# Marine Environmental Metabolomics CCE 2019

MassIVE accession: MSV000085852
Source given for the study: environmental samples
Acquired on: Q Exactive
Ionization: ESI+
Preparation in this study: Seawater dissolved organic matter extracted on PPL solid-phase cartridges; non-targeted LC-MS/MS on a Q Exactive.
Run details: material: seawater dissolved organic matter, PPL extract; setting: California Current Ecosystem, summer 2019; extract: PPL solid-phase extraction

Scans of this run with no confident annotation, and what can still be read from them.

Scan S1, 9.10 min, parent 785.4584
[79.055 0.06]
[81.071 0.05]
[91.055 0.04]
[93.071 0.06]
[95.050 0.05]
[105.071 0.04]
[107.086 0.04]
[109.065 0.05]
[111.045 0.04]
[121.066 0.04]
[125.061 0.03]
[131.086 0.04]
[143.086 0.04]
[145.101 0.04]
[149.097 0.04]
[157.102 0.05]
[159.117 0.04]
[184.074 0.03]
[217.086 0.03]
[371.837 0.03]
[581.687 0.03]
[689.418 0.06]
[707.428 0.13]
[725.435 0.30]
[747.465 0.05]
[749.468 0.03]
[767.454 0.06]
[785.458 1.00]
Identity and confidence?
Fragments with one fitting formula: 159.117 C12H15+, 149.097 C10H13O+, 145.101 C11H13+, 143.086 C11H11+, 131.086 C10H11+, 125.061 C7H9O2+, 109.065 C7H9O+, 107.086 C8H11+, 105.071 C8H9+, 93.071 C7H9+, 79.055 C6H7+.

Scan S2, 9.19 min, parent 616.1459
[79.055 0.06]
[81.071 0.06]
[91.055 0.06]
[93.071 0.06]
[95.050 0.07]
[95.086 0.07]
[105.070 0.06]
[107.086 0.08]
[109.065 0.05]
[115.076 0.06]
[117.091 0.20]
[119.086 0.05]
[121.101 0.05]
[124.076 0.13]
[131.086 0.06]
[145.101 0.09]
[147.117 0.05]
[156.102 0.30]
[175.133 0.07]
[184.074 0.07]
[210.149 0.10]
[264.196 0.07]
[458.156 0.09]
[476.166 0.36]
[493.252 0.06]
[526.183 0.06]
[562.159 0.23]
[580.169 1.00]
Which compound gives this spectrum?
Fragments with one fitting formula: 156.102 C8H14NO2+, 147.117 C11H15+, 145.101 C11H13+, 131.086 C10H11+, 124.076 C7H10NO+, 121.101 C9H13+, 119.086 C9H11+, 117.091 C6H13O2+, 115.076 C6H11O2+, 109.065 C7H9O+, 107.086 C8H11+, 105.070 C8H9+, 95.086 C7H11+, 95.050 C6H7O+, 93.071 C7H9+, 91.055 C7H7+, 81.071 C6H9+, 79.055 C6H7+.

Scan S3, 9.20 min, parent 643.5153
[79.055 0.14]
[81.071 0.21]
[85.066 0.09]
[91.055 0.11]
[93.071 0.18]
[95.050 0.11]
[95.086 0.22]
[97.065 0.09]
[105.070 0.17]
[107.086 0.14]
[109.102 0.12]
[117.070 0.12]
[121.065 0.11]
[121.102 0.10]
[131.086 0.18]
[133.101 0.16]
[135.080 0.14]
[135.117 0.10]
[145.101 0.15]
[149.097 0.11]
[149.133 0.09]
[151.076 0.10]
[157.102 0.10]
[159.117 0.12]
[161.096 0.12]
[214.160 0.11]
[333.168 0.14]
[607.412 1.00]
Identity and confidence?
Fragments with one fitting formula: 159.117 C12H15+, 157.102 C12H13+, 149.133 C11H17+, 149.097 C10H13O+, 145.101 C11H13+, 135.117 C10H15+, 133.101 C10H13+, 131.086 C10H11+, 121.102 C9H13+, 121.065 C8H9O+, 117.070 C9H9+, 109.102 C8H13+, 107.086 C8H11+, 105.070 C8H9+, 97.065 C6H9O+, 95.086 C7H11+, 95.050 C6H7O+, 93.071 C7H9+, 91.055 C7H7+, 85.066 C5H9O+, 81.071 C6H9+, 79.055 C6H7+.
